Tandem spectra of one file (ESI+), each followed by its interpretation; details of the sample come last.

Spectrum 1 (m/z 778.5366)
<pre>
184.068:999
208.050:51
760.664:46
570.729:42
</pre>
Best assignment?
Ion formula C44H77NO8P+; adduct and structure open. Much of the strong signal is not assigned to this ion. Eluted at 16.2 min.

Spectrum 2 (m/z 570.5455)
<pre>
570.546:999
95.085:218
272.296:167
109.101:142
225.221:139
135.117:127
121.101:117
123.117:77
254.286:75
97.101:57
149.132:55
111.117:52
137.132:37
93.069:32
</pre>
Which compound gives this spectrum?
Small ions: 149.132 C11H17+, 137.132 C10H17+, 135.117 C10H15+, 123.117 C9H15+, 121.101 C9H13+, 111.117 C8H15+, 109.101 C8H13+, 97.101 C7H13+, 95.085 C7H11+, 93.069 C7H9+. Eluted at 16.0 min.

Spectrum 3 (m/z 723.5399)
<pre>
540.475:999
664.468:320 "C36H68NNaO6P+ (C3H9N lost)"
541.478:214
146.982:164 "C2H5NaO4P+"
665.471:72
</pre>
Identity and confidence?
A weak lead: SM 34:2;O2, C39H77N2O6P, [M+Na]+. Confidence 0.53. Eluted at 16.3 min.

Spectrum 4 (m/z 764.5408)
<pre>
194.931:999 "C3O8P+"
592.534:985
570.568:750
764.540:228 "C40H79NO10P+ precursor"
610.562:79
522.337:45
591.615:41
</pre>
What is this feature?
Best ion formula, uncertain: C40H79NO10P+. Eluted at 16.0 min.

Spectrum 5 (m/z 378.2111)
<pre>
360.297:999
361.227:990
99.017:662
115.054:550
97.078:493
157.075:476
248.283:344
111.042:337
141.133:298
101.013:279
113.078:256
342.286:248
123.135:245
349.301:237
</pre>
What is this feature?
Best ion formula, uncertain: C17H32NO8+. This scan alone may not settle the call. Eluted at 16.1 min.

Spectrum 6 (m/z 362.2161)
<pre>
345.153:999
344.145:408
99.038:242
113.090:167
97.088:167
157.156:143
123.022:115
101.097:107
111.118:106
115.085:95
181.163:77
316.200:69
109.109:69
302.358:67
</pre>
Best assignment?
Ion formula C17H32NO7+; adduct and structure open. This scan alone may not settle the call. Eluted at 16.3 min.

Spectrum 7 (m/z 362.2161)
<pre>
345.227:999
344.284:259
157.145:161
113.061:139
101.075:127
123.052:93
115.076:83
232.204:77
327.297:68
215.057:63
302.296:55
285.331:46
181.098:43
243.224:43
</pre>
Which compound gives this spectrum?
Ion formula C17H32NO7+; adduct and structure open. This scan alone may not settle the call. Eluted at 15.9 min.

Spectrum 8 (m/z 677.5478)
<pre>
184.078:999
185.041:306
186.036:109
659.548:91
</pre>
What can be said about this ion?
Best ion formula, uncertain: C37H76N2O6P+. What was isolated is the M+2 isotope of that ion. Eluted at 16.0 min.

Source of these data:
MS platform: LTQ Velos ETD
Method: LC-MS/MS lipidomics positive mode
Run type: pooled QC
Data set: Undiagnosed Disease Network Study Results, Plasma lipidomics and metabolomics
